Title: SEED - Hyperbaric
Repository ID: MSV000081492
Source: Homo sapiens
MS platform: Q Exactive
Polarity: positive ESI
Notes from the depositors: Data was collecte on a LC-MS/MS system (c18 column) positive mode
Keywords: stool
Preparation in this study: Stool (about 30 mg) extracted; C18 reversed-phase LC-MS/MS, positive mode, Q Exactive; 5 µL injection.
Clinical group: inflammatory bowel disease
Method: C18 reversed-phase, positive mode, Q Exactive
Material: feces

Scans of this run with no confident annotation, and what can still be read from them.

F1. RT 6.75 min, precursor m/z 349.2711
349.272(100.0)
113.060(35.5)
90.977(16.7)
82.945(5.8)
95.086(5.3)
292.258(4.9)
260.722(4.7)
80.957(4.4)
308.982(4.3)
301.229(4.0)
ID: Fragments with one fitting formula: 113.060 C6H9O2+, 95.086 C7H11+.

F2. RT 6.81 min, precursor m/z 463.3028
89.060(100.0)
133.086(62.7)
151.075(55.7) C9H11O2+
463.307(27.4) C25H44NaO6+ (precursor)
57.070(26.5) C4H9+
177.112(22.3)
71.086(18.5) C5H11+
87.044(17.1) C4H7O2+
73.029(16.3) C3H5O2+
191.107(12.0) C12H15O2+
ID: Best ion formula, uncertain: C25H44NaO6+. Confidence 0.56.
Chance of each structure for C25H44O6 [M+Na]+: CCCCCCC(C)(C)c1ccc(OCCOCCOCCOCCOCCO)cc1: 0.38 | something else: 0.62

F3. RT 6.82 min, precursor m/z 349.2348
349.235(100.0) C19H34NaO4+ (precursor)
113.060(35.9) C6H9O2+
109.101(7.1) C8H13+
95.086(7.1) C7H11+
81.070(6.0) C6H9+
69.070(5.3) C5H9+
223.754(4.8)
ID: Best ion formula, uncertain: C19H34NaO4+. Another ion of the same compound would help confirm this. Confidence 0.81.

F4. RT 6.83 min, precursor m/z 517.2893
176.992(100.0) C3H7NaO5P+
517.291(80.8) C24H47NaO8P+ (precursor)
251.029(58.7) C6H13NaO7P+
195.002(39.6) C3H9NaO6P+
103.039(22.6) C4H7O3+
425.245(18.9) C23H38O5P+ loss of CH9NaO3
87.045(8.1) C4H7O2+
131.070(6.5) C6H11O3+
510.955(6.2)
492.780(5.6)
ID: Tentatively the lipid LPG O-18:2 (C24H47O8P, [M+Na]+). Confidence 0.64.

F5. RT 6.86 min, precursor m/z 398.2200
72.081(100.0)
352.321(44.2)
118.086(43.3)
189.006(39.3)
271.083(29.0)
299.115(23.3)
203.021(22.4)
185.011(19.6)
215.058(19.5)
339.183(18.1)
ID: Fragments with one fitting formula: 118.086 C5H12NO2+, 72.081 C4H10N+.

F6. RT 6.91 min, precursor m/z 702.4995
103.039(100.0) C4H7O3+
89.060(60.0) C4H9O2+
71.086(26.7) C5H11+
133.086(23.2) C6H13O3+
57.070(20.6) C4H9+
85.101(15.9) C6H13+
226.951(15.5)
87.044(15.5) C4H7O2+
73.065(9.7) C4H9O+
117.091(9.1) C6H13O2+
ID: [M+NH4]+ of C34H68O13; a weak lead is CCCCCCCCCCCCOCCOCCOCCOCCOCCOCCOCCOCCOCCOCCOCC(=O)O or something close to it. Confidence 0.54.
Chance of each structure for C34H68O13 [M+NH4]+: CCCCCCCCCCCCOCCOCCOCCOCCOCCOCCOCCOCCOCCOCCOCC(=O)O: 0.54 | something else: 0.46

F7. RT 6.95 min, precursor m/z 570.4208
103.039(100.0) C4H7O3+
89.060(56.2) C4H9O2+
71.086(27.2) C5H11+
57.070(27.1) C4H9+
133.086(21.5) C6H13O3+
85.101(18.9) C6H13+
87.044(16.3) C4H7O2+
59.050(12.8) C3H7O+
147.065(11.2) C6H11O4+
103.075(10.4) C5H11O2+
ID: [M+NH4]+ of C28H56O10; a weak lead is CCCCCCCCCCCCOCCOCCOCCOCCOCCOCCOCCOCC(=O)O or something close to it. Class: Carboxylic acids and derivatives. Confidence 0.55.
Chance of each structure for C28H56O10 [M+NH4]+: CCCCCCCCCCCCOCCOCCOCCOCCOCCOCCOCCOCC(=O)O: 0.55 | something else: 0.45

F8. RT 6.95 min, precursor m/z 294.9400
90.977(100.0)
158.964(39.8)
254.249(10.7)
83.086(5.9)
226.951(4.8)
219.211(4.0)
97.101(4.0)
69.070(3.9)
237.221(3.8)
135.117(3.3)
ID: Reads as inorganic or metal-containing ion. Confidence 0.80.

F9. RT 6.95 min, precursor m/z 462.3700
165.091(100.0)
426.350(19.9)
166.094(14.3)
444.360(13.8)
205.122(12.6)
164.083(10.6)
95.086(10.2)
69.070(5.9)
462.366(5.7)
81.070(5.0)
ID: Precursor loses H2O to 444.360, 2 H2O to 426.350. Ranked ion formulas (unconfirmed): C25H53NO4P+, score 0.86; C27H48N3O3+, score 0.11. The first would be C25H52NO4P as [M+H]+. If C25H53NO4P+: assigned ions: 444.360 C25H51NO3P+, 95.086 C7H11+, 81.070 C6H9+, 69.070 C5H9+.

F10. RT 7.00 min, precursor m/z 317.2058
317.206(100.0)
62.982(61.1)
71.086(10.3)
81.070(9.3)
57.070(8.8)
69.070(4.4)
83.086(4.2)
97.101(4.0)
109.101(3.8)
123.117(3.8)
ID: Fragments with one fitting formula: 123.117 C9H15+, 109.101 C8H13+, 97.101 C7H13+, 83.086 C6H11+, 81.070 C6H9+, 71.086 C5H11+, 69.070 C5H9+, 57.070 C4H9+.

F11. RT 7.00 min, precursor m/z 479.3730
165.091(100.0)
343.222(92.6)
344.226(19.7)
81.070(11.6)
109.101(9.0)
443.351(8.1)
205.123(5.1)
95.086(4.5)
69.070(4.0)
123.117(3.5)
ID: [M+H]+ of C29H50O5; a weak lead is Cc1c(C)c2c(c(C)c1O)CCC(C)(CCCC(C)CCCC(C)(O)CCC(O)C(C)(C)O)O2 or something close to it. Some main peaks are unassigned, so the spectrum may be mixed.

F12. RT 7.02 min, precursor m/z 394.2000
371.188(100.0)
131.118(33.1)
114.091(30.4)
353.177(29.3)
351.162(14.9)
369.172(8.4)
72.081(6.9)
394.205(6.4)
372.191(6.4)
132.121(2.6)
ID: Fragments with one fitting formula: 131.118 C6H15N2O+, 114.091 C6H12NO+, 72.081 C4H10N+.

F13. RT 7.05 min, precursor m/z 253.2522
184.889(100.0)
57.070(34.4) C4H9+ loss of C13H24O
71.086(30.1) C5H11+ loss of C12H22O
95.085(24.3) C7H11+ loss of C10H22O
81.070(13.3) C6H9+ loss of C11H24O
141.128(12.5) C9H17O+ loss of C8H16
253.252(12.2) C17H33O+ (precursor)
185.889(12.2)
123.117(11.8) C9H15+ loss of C8H18O
69.070(11.7) C5H9+ loss of C12H24O
ID: Best ion formula, uncertain: C17H33O+. Confidence 0.79.

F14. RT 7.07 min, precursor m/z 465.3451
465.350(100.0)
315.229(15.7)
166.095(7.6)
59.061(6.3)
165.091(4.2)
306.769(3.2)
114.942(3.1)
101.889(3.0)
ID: Fragments with one fitting formula: 59.061 C2H7N2+. Ranked ion formulas (unconfirmed): C23H50N2O5P+, score 0.39.

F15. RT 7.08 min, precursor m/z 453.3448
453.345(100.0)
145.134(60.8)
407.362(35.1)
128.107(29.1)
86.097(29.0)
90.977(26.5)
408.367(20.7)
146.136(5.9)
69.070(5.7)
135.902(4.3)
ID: Fragments with one fitting formula: 145.134 C7H17N2O+, 128.107 C7H14NO+, 86.097 C5H12N+, 69.070 C5H9+. Often a marker: 86.097 (leucine or isoleucine immonium); isomers are possible.

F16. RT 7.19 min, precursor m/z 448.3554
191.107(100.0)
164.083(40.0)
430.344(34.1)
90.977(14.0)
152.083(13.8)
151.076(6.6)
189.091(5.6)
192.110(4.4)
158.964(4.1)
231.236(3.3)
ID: Precursor loses H2O to 430.344. Ranked ion formulas (unconfirmed): C24H51NO4P+, score 0.37.

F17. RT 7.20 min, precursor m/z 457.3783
145.134(100.0) C7H17N2O+
86.096(58.0) C5H12N+
128.107(49.5) C7H14NO+
184.889(11.3)
72.045(6.8) C3H6NO+
252.876(5.3)
81.070(4.5) C6H9+
129.111(2.4)
95.085(2.2)
69.070(2.1)
ID: Best ion formula, uncertain: C29H49N2O2+. Confidence 0.89.

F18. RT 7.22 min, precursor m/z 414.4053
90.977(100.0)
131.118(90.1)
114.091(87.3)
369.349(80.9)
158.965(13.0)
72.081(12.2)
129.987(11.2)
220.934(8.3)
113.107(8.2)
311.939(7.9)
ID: Precursor loses C2H7N to 369.349. Fragments with one fitting formula: 114.091 C6H12NO+, 113.107 C6H13N2+, 72.081 C4H10N+.

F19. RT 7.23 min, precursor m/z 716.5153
103.039(100.0) C4H7O3+
89.060(51.3) C4H9O2+
57.070(24.8) C4H9+
71.086(24.5) C5H11+
133.086(21.0) C6H13O3+
87.044(18.7) C4H7O2+
85.101(17.1) C6H13+
103.075(9.9) C5H11O2+
73.065(9.7) C4H9O+
147.065(8.6) C6H11O4+
ID: [M+NH4]+ of C35H70O13; a weak lead is CCCCCCCCCCCCCOCCOCCOCCOCCOCCOCCOCCOCCOCCOCCOCC(=O)O or something close to it. Class: Carboxylic acids and derivatives. Confidence 0.59.
Chance of each structure for C35H70O13 [M+NH4]+: CCCCCCCCCCCCCOCCOCCOCCOCCOCCOCCOCCOCCOCCOCCOCC(=O)O: 0.59 | something else: 0.41

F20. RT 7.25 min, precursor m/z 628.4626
103.039(100.0) C4H7O3+
89.060(56.3) C4H9O2+
71.086(32.8) C5H11+
57.070(26.5) C4H9+
133.086(21.4) C6H13O3+
85.101(19.9) C6H13+
87.044(14.4) C4H7O2+
103.075(12.2) C5H11O2+
147.065(10.4) C6H11O4+
177.112(9.8) C8H17O4+
ID: [M+NH4]+ of C31H62O11; a weak lead is CCCCCCCCCCCCCOCCOCCOCCOCCOCCOCCOCCOCCOCC(=O)O or something close to it. Class: Carboxylic acids and derivatives. Confidence 0.58.
Chance of each structure for C31H62O11 [M+NH4]+: CCCCCCCCCCCCCOCCOCCOCCOCCOCCOCCOCCOCCOCC(=O)O: 0.58 | something else: 0.42

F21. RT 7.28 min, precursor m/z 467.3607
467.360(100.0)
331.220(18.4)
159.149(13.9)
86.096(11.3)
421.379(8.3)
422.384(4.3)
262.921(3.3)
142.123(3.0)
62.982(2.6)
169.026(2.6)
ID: Fragments with one fitting formula: 159.149 C8H19N2O+, 142.123 C8H16NO+, 86.096 C5H12N+. Often a marker: 86.096 (leucine or isoleucine immonium); isomers are possible.

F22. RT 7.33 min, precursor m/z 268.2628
268.264(100.0) C17H34NO+ (precursor)
83.086(85.5) C6H11+ loss of C11H23NO
90.977(80.1)
69.070(77.1) C5H9+ loss of C12H25NO
97.101(64.0) C7H13+ loss of C10H21NO
57.070(52.8) C4H9+
233.226(47.7) C17H29+ loss of H2O + NH3
135.117(45.6) C10H15+ loss of C7H19NO
95.086(44.7) C7H11+ loss of C10H23NO
251.237(43.8) C17H31O+ loss of NH3
ID: Tentatively the lipid FA 17:1 amide (C17H33NO, [M+H]+). Confidence 0.57.

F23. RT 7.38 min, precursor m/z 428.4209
145.134(100.0) C7H17N2O+
383.364(78.3) C23H47N2O2+ loss of C2H7N
128.107(40.2) C7H14NO+
86.097(37.2) C5H12N+
184.890(5.5)
384.369(4.0)
95.086(3.9)
341.354(3.7)
363.944(3.4)
69.070(3.3)
ID: Likely formula C25H50N2O2 ([M+NH4]+, ion C25H54N3O2+). Confidence 0.85.
Chance of each structure for C25H50N2O2 [M+NH4]+: CCCCCCCCCCCCCCCCCC(=O)NCCCCCNC(C)=O (in silico): 0.21 | something else: 0.79

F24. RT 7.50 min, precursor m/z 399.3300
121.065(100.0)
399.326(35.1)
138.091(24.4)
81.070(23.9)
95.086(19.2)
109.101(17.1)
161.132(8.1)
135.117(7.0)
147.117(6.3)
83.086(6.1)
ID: Fragments with one fitting formula: 161.132 C12H17+, 147.117 C11H15+, 138.091 C8H12NO+, 135.117 C10H15+, 121.065 C8H9O+, 109.101 C8H13+, 95.086 C7H11+, 83.086 C6H11+, 81.070 C6H9+.

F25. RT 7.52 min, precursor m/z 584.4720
89.060(100.0) C4H9O2+
133.086(58.0) C6H13O3+
371.227(10.7) C16H35O9+
177.113(7.0)
486.354(6.4)
240.805(6.2)
413.396(5.5)
70.039(4.9)
86.092(4.9)
86.906(4.7)
ID: [M+NH4]+ of C30H62O9; a weak lead is CCCCCCCCCCCCCCOCCOCCOCCOCCOCCOCCOCCOCCO or something close to it. Class: Organooxygen compounds. Confidence 0.59.
Chance of each structure for C30H62O9 [M+NH4]+: CCCCCCCCCCCCCCOCCOCCOCCOCCOCCOCCOCCOCCO: 0.59 | something else: 0.41

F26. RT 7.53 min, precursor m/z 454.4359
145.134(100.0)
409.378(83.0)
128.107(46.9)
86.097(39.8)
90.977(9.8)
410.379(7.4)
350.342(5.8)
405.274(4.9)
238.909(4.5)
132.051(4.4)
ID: Precursor loses C2H7N to 409.378. Fragments with one fitting formula: 145.134 C7H17N2O+, 128.107 C7H14NO+, 86.097 C5H12N+. Often a marker: 86.097 (leucine or isoleucine immonium); isomers are possible. Ranked ion formulas (unconfirmed): C27H56N3O2+, score 0.46.

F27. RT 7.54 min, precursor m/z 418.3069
165.091(100.0) C10H13O2+
418.307(46.8) C24H45KNO2+ (precursor)
164.083(26.1) C8H15KN+
400.297(9.1) C24H43KNO+ loss of H2O
205.122(8.2)
343.347(5.0)
162.893(4.9)
107.843(4.7)
149.097(4.3) C10H13O+
81.070(3.9)
ID: Best ion formula, uncertain: C24H45KNO2+. Another ion of the same compound would help confirm this. Confidence 0.78.

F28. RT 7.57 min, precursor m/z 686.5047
103.039(100.0) C4H7O3+
89.060(62.2) C4H9O2+
85.101(23.6) C6H13+
71.086(23.2) C5H11+
57.070(22.9) C4H9+
133.086(20.6) C6H13O3+
87.044(19.1) C4H7O2+
59.050(17.0) C3H7O+
147.065(12.7) C6H11O4+
177.113(7.2) C8H17O4+
ID: [M+NH4]+ of C34H68O12; a weak lead is CCCCCCCCCCCCCCOCCOCCOCCOCCOCCOCCOCCOCCOCCOCC(=O)O or something close to it. Class: Carboxylic acids and derivatives. Confidence 0.65.
Chance of each structure for C34H68O12 [M+NH4]+: CCCCCCCCCCCCCCOCCOCCOCCOCCOCCOCCOCCOCCOCCOCC(=O)O: 0.65 | something else: 0.35

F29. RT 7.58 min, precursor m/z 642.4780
103.039(100.0) C4H7O3+
89.060(61.6) C4H9O2+
71.086(30.7) C5H11+
133.086(27.3) C6H13O3+
57.070(25.7) C4H9+
85.101(19.5) C6H13+
87.044(17.8) C4H7O2+
97.101(8.2) C7H13+
131.070(6.0) C6H11O3+
117.091(5.9) C6H13O2+
ID: [M+NH4]+ of C32H64O11; a weak lead is CCCCCCCCCCCCCCOCCOCCOCCOCCOCCOCCOCCOCCOCC(=O)O or something close to it. Class: Carboxylic acids and derivatives. Confidence 0.53.
Chance of each structure for C32H64O11 [M+NH4]+: CCCCCCCCCCCCCCOCCOCCOCCOCCOCCOCCOCCOCCOCC(=O)O: 0.53 | CCCCCCCCCCOCCOCCOCCOCCOCCOCCOCCOCCOCC(=O)OC(C)(C)C: 0.06 | something else: 0.41

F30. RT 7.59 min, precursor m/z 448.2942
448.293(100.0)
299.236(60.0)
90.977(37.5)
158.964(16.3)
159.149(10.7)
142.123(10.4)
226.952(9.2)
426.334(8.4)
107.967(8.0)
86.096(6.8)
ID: Fragments with one fitting formula: 159.149 C8H19N2O+, 142.123 C8H16NO+, 86.096 C5H12N+.

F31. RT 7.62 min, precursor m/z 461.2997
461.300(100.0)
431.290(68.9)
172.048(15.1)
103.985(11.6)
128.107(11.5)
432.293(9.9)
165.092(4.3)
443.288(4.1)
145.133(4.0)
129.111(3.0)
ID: Precursor loses CH2O to 431.290. Fragments with one fitting formula: 165.092 C10H13O2+, 145.133 C7H17N2O+, 128.107 C7H14NO+.

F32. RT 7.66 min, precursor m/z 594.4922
73.065(100.0) C4H9O+
145.122(15.0) C8H17O2+
55.055(13.2) C4H7+
89.060(11.3)
133.086(6.0)
447.346(3.1)
73.029(2.4)
ID: Best ion formula, uncertain: C32H68NO8+. Confidence 0.52.
Chance of each structure for C32H64O8 [M+NH4]+: 1,6,11,16,21,26,31,36-octaoxacyclotetracontane, C1CCOCCCCOCCCCOCCCCOCCCCOCCCCOCCCCOCCCCOC1: 0.32 | something else: 0.68

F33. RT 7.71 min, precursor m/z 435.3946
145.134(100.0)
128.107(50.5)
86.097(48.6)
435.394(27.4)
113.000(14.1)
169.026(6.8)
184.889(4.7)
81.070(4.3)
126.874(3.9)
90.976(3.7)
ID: Ranked ion formulas (unconfirmed): C27H51N2O2+, score 0.72. The first would be C27H50N2O2 as [M+H]+. If C27H51N2O2+: main product ions: 145.134 C7H17N2O+, 128.107 C7H14NO+, 86.097 C5H12N+, 81.070 C6H9+.

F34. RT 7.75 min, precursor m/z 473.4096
159.149(100.0) C8H19N2O+
86.097(82.9) C5H12N+
142.123(48.7) C8H16NO+
86.060(8.8) C4H8NO+
417.384(6.2) C27H49N2O+ loss of C3H4O
473.409(6.0) C30H53N2O2+ (precursor)
160.153(4.9)
64.978(4.7)
84.081(4.6) C5H10N+
103.123(3.5)
ID: Best ion formula, uncertain: C30H53N2O2+. Confidence 0.80.
